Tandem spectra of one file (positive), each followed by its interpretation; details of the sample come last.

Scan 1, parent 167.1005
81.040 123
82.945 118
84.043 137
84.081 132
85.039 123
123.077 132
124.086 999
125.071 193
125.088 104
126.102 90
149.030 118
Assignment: Likely formula C8H11N3O ([M+H]+, ion C8H12N3O+). The selected precursor is its M+1 isotope peak. Estimated probability 0.79. Elutes at 597 s.

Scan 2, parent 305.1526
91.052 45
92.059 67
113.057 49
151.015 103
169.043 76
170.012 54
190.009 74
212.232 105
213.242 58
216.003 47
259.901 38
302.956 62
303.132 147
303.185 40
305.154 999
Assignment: Ion formula probably C16H22ClN4+. This scan alone may not settle the call. Elutes at 588 s.

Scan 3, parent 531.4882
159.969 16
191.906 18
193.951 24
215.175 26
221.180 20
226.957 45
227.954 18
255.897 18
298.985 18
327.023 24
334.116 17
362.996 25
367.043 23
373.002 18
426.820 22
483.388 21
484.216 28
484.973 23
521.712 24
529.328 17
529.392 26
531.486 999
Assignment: Ion formula probably C32H64N2NaO2+. This ion alone may not settle the call. Elutes at 582 s.

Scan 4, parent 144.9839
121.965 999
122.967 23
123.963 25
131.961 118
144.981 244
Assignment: Likely inorganic or metal-containing ion. Estimated probability 0.80. Elutes at 627 s.

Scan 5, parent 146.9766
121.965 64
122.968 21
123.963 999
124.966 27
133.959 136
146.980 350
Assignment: Likely inorganic or metal-containing ion. Estimated probability 0.80. Elutes at 618 s.

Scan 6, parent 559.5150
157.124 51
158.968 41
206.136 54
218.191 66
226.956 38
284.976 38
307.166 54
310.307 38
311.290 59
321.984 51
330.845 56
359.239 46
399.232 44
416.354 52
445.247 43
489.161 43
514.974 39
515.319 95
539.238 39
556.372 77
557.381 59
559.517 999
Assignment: Ion formula probably C34H68N2NaO2+. This ion alone may not settle the call. Elutes at 623 s.

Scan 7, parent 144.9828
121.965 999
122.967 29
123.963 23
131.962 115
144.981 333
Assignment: Likely inorganic or metal-containing ion. Estimated probability 0.80. Elutes at 598 s.

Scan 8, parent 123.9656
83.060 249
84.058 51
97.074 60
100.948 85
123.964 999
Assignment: Likely inorganic or metal-containing ion. This scan alone may not settle the call. Estimated probability 0.68. Elutes at 622 s.

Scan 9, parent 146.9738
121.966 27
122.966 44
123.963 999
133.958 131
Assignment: Likely inorganic or metal-containing ion. Estimated probability 0.80. Elutes at 614 s.

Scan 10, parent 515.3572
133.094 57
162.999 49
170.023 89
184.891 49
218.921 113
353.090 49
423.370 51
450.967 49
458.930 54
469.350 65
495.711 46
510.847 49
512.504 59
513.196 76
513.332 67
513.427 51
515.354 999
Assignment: Ion formula probably C28H51O8+. This scan alone may not settle the call. Elutes at 601 s.

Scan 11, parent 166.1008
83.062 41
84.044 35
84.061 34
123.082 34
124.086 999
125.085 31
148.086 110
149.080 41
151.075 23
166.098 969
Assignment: Not annotated. Elutes at 588 s.

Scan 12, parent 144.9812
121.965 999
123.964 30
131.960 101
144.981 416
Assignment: Likely inorganic or metal-containing ion. Estimated probability 0.80. Elutes at 608 s.

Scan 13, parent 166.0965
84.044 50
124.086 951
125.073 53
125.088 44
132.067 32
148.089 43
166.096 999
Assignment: Likely formula C8H11N3O ([M+H]+, ion C8H12N3O+). Estimated probability 0.90. Elutes at 608 s.
Ranked candidates for C8H11N3O [M+H]+: CC(=O)Nc1ccc(C)c(N)n1 (in silico): 8%; CC(=O)Nc1cc(C)cc(N)n1 (in silico): 4%; CC(=O)Nc1nc(N)ccc1C (in silico): 3%; something else: 85%
Peak assignments: 166.096: precursor; 124.086: C6H10N3+ (C2H2O lost); 84.044: C4H6NO+ (C4H6N2 lost)

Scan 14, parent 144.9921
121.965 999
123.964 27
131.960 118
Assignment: Likely inorganic or metal-containing ion. Estimated probability 0.80. Elutes at 611 s.

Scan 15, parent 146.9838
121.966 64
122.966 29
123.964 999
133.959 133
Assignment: Likely inorganic or metal-containing ion. Estimated probability 0.80. Elutes at 626 s.

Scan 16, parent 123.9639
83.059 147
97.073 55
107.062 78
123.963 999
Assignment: Likely inorganic or metal-containing ion. This scan alone may not settle the call. Estimated probability 0.52. Elutes at 605 s.

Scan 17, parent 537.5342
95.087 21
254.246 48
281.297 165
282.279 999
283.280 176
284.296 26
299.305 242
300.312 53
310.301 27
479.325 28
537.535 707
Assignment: Likely formula C34H68N2O2 ([M+H]+, ion C34H69N2O2+). This scan alone may not settle the call. Estimated probability 0.93. Elutes at 627 s.
Ranked candidates for C34H68N2O2 [M+H]+: N-[2-(hexadecanoylamino)ethyl]hexadecanamide, CCCCCCCCCCCCCCCC(=O)NCCNC(=O)CCCCCCCCCCCCCCC: 45%; something else: 55%
Peak assignments: 537.535: precursor; 299.305: C18H39N2O+; 282.279: C18H36NO+; 254.246: C16H32NO+

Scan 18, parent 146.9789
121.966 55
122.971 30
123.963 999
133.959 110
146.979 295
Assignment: Likely inorganic or metal-containing ion. Estimated probability 0.80. Elutes at 617 s.

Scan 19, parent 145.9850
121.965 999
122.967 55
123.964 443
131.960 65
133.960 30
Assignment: Likely inorganic or metal-containing ion. Estimated probability 0.80. Elutes at 610 s.

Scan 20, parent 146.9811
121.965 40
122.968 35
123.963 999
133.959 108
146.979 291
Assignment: Likely inorganic or metal-containing ion. Estimated probability 0.80. Elutes at 622 s.

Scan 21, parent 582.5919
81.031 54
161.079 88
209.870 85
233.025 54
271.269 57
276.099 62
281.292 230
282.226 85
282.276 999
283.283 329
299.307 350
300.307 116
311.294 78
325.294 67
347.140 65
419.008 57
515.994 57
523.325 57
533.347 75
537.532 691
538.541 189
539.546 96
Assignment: Ion formula probably C36H76N3O2+. This scan alone may not settle the call. Elutes at 628 s.

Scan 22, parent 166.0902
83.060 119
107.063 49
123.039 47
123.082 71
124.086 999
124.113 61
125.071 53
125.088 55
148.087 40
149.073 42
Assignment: Unassigned. Elutes at 586 s.

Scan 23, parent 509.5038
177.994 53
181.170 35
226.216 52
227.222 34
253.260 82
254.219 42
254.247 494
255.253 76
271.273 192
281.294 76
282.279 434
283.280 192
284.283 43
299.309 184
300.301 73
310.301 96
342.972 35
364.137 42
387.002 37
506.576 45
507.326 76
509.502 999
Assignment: Ion formula probably C32H65N2O2+. Likely class: Fatty Acyls. Estimated probability 0.60. Elutes at 581 s.
Peak assignments: 509.502: precursor; 282.279: C18H36NO+; 281.294: C18H37N2+; 271.273: C16H35N2O+; 254.247: C16H32NO+; 226.216: C14H28NO+; 181.170: C11H21N2+

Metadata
Organism or sample type: Homo sapiens
Instrument: maXis
Study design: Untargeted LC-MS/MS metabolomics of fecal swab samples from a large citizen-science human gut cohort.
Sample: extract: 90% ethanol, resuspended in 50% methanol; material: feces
Study: AmericanGut3K dataset
